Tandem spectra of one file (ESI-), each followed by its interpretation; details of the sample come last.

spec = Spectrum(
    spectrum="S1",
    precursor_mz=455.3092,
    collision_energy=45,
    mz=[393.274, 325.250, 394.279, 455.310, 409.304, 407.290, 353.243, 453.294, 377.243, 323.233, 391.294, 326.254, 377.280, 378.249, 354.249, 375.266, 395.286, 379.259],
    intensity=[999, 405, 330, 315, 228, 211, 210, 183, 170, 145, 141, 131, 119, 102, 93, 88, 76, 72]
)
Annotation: Neutral losses: CH2O2 to 409.304, CH2O2 + H2O to 391.294. RT 10.0 min.

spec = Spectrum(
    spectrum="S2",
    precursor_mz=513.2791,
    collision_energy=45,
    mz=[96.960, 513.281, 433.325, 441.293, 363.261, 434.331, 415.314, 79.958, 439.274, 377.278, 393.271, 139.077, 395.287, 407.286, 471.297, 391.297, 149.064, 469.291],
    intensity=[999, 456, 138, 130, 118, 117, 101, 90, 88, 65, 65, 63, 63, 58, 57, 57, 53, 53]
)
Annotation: Formula candidates: C29H41N2O4S- (91% of fragment height). Neutral losses: SO3 to 433.325. RT 8.6 min.

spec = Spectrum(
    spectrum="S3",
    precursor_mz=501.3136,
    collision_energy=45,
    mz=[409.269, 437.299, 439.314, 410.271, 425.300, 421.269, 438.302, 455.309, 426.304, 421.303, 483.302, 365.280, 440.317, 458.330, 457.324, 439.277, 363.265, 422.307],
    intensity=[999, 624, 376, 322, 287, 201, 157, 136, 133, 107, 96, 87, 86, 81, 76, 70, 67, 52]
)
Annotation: Formula candidates: C29H45N2O3S- (96% of fragment height). Neutral losses: CH2O2 to 455.309, CH2O2 + H2O to 437.299. RT 9.0 min.

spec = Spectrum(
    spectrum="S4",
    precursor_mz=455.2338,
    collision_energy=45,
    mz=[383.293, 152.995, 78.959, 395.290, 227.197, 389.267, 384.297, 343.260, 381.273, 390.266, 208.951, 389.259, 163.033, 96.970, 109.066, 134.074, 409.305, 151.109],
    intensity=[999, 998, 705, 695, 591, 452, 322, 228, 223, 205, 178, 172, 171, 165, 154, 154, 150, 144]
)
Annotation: Tentative composition C20H41O7P2-. Much of the strong signal is not assigned to this ion. RT 8.6 min.

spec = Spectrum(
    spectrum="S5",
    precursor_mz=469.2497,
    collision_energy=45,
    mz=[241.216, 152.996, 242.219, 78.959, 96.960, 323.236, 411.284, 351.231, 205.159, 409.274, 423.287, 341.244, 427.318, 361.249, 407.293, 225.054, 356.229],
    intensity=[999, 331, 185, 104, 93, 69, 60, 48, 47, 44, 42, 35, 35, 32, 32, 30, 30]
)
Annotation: Formula candidates: C21H43O7P2- (73% of fragment height). Top candidate: [M-H]- of C21H44O7P2. Assuming C21H43O7P2-: assigned ions: 323.236 C16H36O4P-, 241.216 C15H29O2-, 205.159 C14H21O-, 78.959 O3P-. RT 8.8 min.

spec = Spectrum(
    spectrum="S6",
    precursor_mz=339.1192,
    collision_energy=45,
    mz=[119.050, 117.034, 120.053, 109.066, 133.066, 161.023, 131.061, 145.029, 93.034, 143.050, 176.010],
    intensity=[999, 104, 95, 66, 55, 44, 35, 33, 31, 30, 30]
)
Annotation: No confident match or formula. RT 8.5 min.

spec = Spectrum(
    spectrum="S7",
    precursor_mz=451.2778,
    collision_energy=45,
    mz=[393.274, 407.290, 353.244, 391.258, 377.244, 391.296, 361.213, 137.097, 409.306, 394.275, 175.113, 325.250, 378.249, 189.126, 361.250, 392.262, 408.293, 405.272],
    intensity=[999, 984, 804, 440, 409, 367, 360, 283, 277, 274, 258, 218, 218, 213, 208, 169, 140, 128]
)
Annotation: Formula candidates: C24H39N2O6- (82% of fragment height). Neutral losses: CO2 to 407.290, CH2O2 to 405.272, C2H4O2 to 391.258. RT 9.9 min.

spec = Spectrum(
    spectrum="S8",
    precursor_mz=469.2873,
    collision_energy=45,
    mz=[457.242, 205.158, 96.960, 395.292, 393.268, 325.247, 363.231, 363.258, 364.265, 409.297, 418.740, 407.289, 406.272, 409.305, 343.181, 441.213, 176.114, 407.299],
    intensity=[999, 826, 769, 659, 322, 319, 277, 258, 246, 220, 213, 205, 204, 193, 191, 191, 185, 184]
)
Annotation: Unassigned. RT 9.1 min.

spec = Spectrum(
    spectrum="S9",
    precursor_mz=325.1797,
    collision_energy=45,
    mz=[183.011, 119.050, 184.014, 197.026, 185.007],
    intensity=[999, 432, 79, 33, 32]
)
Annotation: Likely iron adduct ion: FeC12H33N2O4-. Estimated probability 0.54. RT 9.4 min.

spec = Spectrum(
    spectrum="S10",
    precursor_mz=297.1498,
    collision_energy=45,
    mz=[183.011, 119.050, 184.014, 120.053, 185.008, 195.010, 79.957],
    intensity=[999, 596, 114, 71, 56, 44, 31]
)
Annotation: C16H25O3S-; most likely C16H26O3S as [M-H]-. No structure assigned. Class: Benzene and substituted derivatives. Estimated probability 0.90. RT 8.7 min.
Possible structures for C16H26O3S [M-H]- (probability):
  4-decan-3-ylbenzenesulfonic acid, CCCCCCCC(CC)c1ccc(S(=O)(=O)O)cc1 17%
  4-decan-2-ylbenzenesulfonic acid, CCCCCCCCC(C)c1ccc(S(=O)(=O)O)cc1 7%
  4-decylbenzenesulfonic acid, CCCCCCCCCCc1ccc(S(=O)(=O)O)cc1 5%
  4-decan-5-ylbenzenesulfonic acid, CCCCCC(CCCC)c1ccc(S(=O)(=O)O)cc1 4%
  C10-LAS, CCCCCCC(CCC)c1ccc(S(=O)(=O)O)cc1 4%
  other 63%
Peaks:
  119.050 C8H7O- (loss of C8H18O2S)
  183.011 C8H7O3S- (loss of C8H18)

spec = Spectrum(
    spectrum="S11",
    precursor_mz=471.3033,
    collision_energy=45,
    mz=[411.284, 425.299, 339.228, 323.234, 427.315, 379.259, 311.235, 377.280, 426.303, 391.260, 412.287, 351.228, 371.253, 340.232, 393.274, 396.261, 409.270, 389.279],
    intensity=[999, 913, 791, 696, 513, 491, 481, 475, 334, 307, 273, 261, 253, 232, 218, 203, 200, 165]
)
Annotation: Neutral losses: CO2 to 427.315, CH2O2 to 425.299, C2H4O2 to 411.284. RT 8.6 min.

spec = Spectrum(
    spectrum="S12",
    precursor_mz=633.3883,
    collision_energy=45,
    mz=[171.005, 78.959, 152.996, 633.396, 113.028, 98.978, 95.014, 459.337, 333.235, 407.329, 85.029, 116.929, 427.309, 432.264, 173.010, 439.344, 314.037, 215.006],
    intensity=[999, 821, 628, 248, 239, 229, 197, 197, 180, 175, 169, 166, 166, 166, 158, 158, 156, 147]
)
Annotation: By mass alone: 95.014 C5H3O2-. RT 8.7 min.

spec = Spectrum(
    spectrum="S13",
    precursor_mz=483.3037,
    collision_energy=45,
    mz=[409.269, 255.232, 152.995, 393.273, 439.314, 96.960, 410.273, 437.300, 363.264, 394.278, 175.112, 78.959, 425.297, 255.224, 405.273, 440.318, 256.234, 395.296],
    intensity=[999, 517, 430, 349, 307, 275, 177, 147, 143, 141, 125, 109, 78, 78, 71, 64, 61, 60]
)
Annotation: Formula candidates: C23H49O6P2- (91% of fragment height). Neutral losses: CO2 to 439.314, CH2O2 to 437.300. RT 8.9 min.

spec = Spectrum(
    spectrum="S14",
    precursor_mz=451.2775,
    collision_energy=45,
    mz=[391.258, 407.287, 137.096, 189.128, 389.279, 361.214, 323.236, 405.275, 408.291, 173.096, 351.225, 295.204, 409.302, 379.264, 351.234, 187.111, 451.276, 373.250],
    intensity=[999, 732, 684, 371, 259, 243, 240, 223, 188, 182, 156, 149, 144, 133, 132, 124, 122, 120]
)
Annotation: Formula candidates: C19H39N4O8- (84% of fragment height). Neutral losses: CO2 to 407.287, C2H4O2 to 391.258. RT 9.5 min.

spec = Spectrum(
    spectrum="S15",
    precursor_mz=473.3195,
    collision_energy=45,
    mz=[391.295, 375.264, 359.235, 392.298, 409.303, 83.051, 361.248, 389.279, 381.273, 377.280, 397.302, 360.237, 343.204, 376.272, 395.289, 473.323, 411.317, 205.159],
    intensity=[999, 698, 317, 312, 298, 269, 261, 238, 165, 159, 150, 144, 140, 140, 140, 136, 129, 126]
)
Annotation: Neutral losses: CH2O2 + H2O to 409.303. RT 8.8 min.

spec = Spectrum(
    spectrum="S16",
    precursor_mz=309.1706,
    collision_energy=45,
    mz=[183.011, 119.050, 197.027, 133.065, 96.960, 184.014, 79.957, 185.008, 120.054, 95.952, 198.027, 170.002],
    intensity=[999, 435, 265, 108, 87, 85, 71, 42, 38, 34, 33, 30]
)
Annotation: Tentative composition C14H29O5S-. Much of the strong signal is not assigned to this ion. RT 8.9 min.

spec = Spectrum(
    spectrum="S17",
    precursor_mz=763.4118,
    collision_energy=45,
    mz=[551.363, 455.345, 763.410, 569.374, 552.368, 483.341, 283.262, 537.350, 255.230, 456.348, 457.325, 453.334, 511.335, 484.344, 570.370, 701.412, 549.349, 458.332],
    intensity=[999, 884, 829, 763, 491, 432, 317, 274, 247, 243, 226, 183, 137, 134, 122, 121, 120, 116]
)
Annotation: Unknown. RT 9.0 min.

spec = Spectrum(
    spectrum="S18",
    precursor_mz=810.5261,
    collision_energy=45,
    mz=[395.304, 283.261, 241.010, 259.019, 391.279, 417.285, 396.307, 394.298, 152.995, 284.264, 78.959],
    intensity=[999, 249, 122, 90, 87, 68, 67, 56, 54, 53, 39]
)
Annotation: Tentative composition C44H77NO10P-. A better scan would help confirm this. Estimated probability 0.68. RT 9.3 min.
Peaks:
  152.995 C3H6O5P-
  394.298 C23H40NO4-
  417.285 C22H41O7-

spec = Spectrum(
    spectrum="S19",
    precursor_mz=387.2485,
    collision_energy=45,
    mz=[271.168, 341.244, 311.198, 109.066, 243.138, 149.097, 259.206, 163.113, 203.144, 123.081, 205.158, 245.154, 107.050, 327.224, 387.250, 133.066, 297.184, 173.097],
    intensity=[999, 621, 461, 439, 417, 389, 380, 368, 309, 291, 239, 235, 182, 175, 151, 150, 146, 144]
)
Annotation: Formula candidates: C19H35N2O6- (93% of fragment height). Assuming C19H35N2O6-: peaks explained: 341.244 C18H33N2O4-, 311.198 C16H27N2O4-, 297.184 C15H25N2O4-, 259.206 C18H27O-, 245.154 C16H21O2-, 243.138 C16H19O2-, 205.158 C14H21O-, 203.144 C14H19O-, 173.097 C12H13O-, 163.113 C11H15O-, 149.097 C10H13O-, 133.066 C9H9O-, 123.081 C8H11O-, 109.066 C7H9O-, 107.050 C7H7O-. Neutral losses: CH2O2 to 341.244. RT 8.9 min.

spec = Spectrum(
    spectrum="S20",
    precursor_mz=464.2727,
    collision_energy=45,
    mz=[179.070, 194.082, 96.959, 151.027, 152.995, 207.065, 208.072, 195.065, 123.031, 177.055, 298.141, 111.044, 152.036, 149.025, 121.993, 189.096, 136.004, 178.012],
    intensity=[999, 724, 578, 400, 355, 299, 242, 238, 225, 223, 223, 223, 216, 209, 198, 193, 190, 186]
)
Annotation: No confident match or formula. RT 9.7 min.

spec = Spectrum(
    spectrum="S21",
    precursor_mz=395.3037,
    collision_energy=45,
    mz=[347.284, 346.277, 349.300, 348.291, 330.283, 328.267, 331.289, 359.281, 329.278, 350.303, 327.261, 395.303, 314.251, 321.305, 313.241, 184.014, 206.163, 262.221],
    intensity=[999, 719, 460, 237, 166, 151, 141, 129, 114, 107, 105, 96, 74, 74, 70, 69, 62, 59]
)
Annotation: Formula candidates: C21H39N4O3- (69% of fragment height). Neutral losses: 2 H2O to 359.281, CH2O2 to 349.300, CH2O2 + H2O to 331.289. RT 9.3 min.

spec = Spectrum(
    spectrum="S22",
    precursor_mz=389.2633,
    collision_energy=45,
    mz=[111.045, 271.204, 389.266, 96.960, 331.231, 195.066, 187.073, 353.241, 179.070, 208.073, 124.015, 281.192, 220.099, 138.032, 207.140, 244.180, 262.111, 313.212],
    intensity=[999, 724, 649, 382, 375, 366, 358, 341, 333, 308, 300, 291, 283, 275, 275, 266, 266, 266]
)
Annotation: Neutral losses: 2 H2O to 353.241. RT 8.6 min.

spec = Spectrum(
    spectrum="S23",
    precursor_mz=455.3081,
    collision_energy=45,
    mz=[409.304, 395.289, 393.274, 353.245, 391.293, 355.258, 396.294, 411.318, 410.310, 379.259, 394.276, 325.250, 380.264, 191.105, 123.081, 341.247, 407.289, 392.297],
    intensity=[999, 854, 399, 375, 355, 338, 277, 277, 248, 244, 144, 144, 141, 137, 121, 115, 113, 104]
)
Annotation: Neutral losses: CO2 to 411.318, CH2O2 to 409.304, C2H4O2 to 395.289, CH2O2 + H2O to 391.293. RT 9.4 min.

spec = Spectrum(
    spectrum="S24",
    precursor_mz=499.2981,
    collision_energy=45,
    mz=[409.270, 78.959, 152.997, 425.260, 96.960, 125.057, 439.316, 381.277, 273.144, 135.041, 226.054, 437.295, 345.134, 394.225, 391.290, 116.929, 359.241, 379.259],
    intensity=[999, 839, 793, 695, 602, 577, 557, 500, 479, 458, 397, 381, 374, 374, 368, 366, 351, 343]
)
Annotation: No annotation. RT 8.9 min.

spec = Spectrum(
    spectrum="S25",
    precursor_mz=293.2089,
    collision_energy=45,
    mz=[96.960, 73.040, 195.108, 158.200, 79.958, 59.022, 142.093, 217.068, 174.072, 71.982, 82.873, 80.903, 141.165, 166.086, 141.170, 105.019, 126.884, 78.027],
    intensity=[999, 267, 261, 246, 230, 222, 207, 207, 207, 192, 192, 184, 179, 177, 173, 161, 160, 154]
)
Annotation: By mass alone: 141.165 C10H21-, 105.019 C3H5O4-, 73.040 C2H5N2O-. RT 9.9 min.

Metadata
Mass spectrometer: Waters SYNAPT G2-S
